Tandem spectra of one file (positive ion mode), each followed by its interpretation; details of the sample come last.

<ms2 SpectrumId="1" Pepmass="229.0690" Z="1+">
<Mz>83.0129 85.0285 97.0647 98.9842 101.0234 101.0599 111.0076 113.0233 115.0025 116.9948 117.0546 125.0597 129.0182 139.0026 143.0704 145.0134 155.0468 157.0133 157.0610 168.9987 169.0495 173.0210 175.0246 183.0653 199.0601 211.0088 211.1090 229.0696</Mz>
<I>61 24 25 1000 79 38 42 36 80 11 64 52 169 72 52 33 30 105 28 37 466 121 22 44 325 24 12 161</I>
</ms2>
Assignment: By mass alone: 143.0704 C7H11O3+, 117.0546 C5H9O3+, 115.0025 C4H3O4+, 101.0234 C4H5O3+, 83.0129 C4H3O2+. Observed at 1.3 min.

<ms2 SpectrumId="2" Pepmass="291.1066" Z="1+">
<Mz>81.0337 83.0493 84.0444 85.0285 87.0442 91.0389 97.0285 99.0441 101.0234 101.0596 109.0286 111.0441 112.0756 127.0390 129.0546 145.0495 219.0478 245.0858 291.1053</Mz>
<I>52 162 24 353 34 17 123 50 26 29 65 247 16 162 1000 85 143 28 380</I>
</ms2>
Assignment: Mass differences fit C6H10O5 to 129.0546, C6H12O6 to 111.0441. Ion formula probably C10H20NaO8+. Confidence 0.53. Observed at 1.3 min.

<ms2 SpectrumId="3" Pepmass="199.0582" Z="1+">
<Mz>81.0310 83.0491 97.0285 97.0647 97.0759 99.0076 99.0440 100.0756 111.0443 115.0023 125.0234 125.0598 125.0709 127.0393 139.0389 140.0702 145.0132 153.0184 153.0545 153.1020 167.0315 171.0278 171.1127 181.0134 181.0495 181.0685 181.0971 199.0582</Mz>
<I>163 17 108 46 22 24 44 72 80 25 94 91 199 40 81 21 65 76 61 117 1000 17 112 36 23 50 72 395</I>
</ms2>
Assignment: Mass differences fit CH4O to 167.0315. Ion formula probably C7H12NaO5+. Confidence 0.53. Observed at 1.3 min.

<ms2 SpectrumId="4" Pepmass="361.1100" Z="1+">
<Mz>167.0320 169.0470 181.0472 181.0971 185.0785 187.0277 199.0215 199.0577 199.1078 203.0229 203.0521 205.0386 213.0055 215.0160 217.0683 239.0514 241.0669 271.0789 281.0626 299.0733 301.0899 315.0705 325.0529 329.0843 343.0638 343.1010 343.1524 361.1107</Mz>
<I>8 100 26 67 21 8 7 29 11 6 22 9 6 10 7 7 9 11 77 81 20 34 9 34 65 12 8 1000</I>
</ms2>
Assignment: Mass differences fit CH4O to 329.0843, C6H10O5 to 199.0577, C6H8O6 to 185.0785, C6H12O6 to 181.0472. Likely formula C13H22O10 ([M+Na]+, ion C13H22NaO10+). This scan alone may not settle the call. Confidence 0.76. Observed at 1.3 min.

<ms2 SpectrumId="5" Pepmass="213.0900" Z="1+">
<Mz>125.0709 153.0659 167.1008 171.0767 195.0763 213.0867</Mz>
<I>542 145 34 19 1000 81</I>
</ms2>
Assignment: Ion formula probably C9H13N2O4+. Confidence 0.82. Observed at 1.3 min.

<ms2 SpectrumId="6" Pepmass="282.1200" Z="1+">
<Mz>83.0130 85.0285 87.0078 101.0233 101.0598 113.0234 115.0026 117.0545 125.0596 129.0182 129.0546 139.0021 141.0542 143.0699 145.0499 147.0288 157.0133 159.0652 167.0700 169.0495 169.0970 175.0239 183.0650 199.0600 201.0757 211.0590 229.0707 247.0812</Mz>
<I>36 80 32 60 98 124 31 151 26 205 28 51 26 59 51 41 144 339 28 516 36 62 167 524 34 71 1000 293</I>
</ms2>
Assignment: By mass alone: 117.0545 C5H9O3+, 101.0598 C5H9O2+, 101.0233 C4H5O3+, 85.0285 C4H5O2+. Observed at 1.4 min.

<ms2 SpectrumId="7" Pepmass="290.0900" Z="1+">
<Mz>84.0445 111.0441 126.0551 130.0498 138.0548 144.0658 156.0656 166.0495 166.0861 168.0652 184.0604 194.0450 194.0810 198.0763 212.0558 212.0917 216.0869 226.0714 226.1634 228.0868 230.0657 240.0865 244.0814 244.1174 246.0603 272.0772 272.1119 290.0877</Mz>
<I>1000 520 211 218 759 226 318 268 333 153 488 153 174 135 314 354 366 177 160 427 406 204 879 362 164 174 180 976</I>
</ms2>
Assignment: Ion formula probably C11H16NO8+. Confidence 0.80. Observed at 1.4 min.

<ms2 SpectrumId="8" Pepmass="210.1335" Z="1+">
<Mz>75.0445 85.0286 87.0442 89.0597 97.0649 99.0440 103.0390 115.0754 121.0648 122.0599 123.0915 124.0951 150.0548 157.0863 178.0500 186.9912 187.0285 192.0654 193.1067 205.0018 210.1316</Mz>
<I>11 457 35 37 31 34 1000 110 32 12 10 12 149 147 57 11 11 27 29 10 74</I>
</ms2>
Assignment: Likely formula C8H16O5 ([M+NH4]+, ion C8H20NO5+). Confidence 0.86. Observed at 1.5 min.

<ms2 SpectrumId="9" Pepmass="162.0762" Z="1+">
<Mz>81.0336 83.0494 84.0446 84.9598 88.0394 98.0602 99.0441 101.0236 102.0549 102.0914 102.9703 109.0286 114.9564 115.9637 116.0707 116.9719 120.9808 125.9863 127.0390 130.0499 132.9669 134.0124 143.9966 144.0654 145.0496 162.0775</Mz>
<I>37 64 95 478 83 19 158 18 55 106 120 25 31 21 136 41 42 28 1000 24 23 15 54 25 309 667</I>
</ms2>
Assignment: Mass differences fit NH3 to 145.0496, H2O + NH3 to 127.0390, CH2O2 to 116.0707. Likely formula C6H8O4 ([M+NH4]+, ion C6H12NO4+). Confidence 0.80. Observed at 1.5 min.

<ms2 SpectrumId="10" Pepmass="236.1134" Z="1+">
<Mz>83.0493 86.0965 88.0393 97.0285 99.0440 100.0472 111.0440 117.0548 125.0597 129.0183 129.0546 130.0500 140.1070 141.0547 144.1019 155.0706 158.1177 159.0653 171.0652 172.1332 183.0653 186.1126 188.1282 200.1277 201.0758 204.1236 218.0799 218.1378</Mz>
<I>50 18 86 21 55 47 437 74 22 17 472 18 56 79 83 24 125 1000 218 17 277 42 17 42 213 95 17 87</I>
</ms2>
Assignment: Mass differences fit H2O + NH3 to 201.0758. Likely formula C9H14O6 ([M+NH4]+, ion C9H18NO6+). Confidence 0.82. Observed at 1.5 min.
Candidates for C9H14O6 [M+NH4]+, with the chance of each: triacetin, CC(=O)OCC(COC(C)=O)OC(C)=O (0.33) | 1,1-diacetyloxypropan-2-yl acetate, CC(=O)OC(C)C(OC(C)=O)OC(C)=O (0.04) | [(2R,3S)-2-acetyloxy-1-hydroxy-5-oxopentan-3-yl] acetate, CC(=O)OC(CO)C(CC=O)OC(C)=O (0.04) | other (0.59)

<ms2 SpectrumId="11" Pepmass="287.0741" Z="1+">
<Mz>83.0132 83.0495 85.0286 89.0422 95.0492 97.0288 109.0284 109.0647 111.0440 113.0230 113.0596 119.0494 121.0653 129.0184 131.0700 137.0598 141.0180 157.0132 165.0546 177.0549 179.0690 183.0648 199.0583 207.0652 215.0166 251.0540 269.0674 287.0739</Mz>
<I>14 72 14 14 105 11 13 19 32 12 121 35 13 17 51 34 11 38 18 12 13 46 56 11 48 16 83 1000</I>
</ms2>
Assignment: Mass differences fit 2 H2O to 251.0540. Ion formula probably C10H16NaO8+. Confidence 0.63. Observed at 1.5 min.

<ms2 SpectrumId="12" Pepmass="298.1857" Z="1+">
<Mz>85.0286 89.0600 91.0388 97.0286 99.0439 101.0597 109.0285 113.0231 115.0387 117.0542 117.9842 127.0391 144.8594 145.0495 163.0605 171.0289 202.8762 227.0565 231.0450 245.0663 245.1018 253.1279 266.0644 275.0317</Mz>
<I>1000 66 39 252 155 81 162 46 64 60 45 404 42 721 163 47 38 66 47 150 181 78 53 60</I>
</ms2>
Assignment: By mass alone: 97.0286 C5H5O2+, 89.0600 C4H9O2+, 85.0286 C4H5O2+. Observed at 1.5 min.

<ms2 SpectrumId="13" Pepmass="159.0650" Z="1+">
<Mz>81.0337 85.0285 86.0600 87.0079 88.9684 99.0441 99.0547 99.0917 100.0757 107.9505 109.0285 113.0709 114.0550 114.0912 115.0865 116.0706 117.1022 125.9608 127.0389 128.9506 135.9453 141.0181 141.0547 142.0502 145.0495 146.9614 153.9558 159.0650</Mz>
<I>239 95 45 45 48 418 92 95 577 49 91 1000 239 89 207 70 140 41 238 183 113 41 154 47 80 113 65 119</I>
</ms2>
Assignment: Mass differences fit H2O to 141.0547, CH4O to 127.0389, C2H4O2 to 99.0441. Likely formula C7H10O4 ([M+H]+, ion C7H11O4+). Much of the strong signal is not assigned to this ion. Observed at 1.5 min.

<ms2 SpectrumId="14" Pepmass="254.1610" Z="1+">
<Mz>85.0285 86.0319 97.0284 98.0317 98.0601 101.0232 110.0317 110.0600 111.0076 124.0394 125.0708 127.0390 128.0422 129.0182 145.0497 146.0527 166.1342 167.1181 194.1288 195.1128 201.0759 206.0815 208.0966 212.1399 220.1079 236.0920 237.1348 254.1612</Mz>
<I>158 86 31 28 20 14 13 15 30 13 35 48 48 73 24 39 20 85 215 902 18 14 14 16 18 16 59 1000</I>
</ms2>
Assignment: [M+H]+ of C11H19N5O2; a weak lead is Verpacamide A, NC(N)=NCCCC1NC(=O)C2CCCN2C1=O or something close to it. Confidence 0.57. Observed at 1.6 min.
Candidates for C11H19N5O2 [M+H]+, with the chance of each: Verpacamide A, NC(N)=NCCCC1NC(=O)C2CCCN2C1=O (0.57) | other (0.43)

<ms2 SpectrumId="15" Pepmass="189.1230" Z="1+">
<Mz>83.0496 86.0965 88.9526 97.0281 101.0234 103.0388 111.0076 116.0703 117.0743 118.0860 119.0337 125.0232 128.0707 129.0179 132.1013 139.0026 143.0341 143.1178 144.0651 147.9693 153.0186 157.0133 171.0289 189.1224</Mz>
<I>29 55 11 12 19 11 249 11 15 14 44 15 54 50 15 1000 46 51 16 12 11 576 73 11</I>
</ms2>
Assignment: Likely formula C8H16N2O3 ([M+H]+, ion C8H17N2O3+). Much of the strong signal is not assigned to this ion. Observed at 1.7 min.

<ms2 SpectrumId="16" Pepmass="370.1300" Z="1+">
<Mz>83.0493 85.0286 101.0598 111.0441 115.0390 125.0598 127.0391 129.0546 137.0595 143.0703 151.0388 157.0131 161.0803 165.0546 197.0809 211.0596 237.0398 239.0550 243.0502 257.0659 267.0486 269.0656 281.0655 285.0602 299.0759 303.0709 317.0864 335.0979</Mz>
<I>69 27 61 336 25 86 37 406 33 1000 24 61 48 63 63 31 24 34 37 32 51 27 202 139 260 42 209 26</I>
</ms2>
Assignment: By mass alone: 143.0703 C7H11O3+, 125.0598 C7H9O2+, 101.0598 C5H9O2+, 83.0493 C5H7O+. Observed at 1.8 min.

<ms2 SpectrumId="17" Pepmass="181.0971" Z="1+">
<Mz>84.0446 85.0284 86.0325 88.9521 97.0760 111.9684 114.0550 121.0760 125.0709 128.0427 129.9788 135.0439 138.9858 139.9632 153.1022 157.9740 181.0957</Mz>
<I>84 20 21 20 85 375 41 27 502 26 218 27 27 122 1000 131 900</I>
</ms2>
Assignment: Mass differences fit CO to 153.1022. By mass alone: 97.0760 C5H9N2+, 84.0446 C4H6NO+. Observed at 1.8 min.

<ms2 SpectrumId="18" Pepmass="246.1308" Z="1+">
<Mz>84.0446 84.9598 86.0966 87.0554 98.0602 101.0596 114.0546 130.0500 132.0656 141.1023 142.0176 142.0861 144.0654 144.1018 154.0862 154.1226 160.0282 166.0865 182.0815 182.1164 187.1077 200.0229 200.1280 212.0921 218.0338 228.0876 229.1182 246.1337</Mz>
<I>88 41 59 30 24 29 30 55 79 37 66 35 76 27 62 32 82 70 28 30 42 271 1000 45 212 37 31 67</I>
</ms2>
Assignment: Likely formula C11H19NO5 ([M+H]+, ion C11H20NO5+). Class: Carboxylic acids and derivatives. Confidence 0.83. Observed at 1.8 min.

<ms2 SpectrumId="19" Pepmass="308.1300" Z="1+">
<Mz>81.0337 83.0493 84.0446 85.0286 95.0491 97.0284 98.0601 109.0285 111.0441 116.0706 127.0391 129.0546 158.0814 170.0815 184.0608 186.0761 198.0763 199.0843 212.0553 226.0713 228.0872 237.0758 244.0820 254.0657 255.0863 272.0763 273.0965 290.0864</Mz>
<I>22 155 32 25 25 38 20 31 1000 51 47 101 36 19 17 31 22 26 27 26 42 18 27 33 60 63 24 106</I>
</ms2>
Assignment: By mass alone: 116.0706 C5H10NO2+, 83.0493 C5H7O+. Observed at 1.9 min.

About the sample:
Species: Serratia plymuthica
Mass spectrometer: Q-Exactive
Preparation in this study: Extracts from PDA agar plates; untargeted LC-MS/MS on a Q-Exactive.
Treatment: monoculture
Medium: PDA agar
Study: Fusarium - Serratia Interaction
Accession: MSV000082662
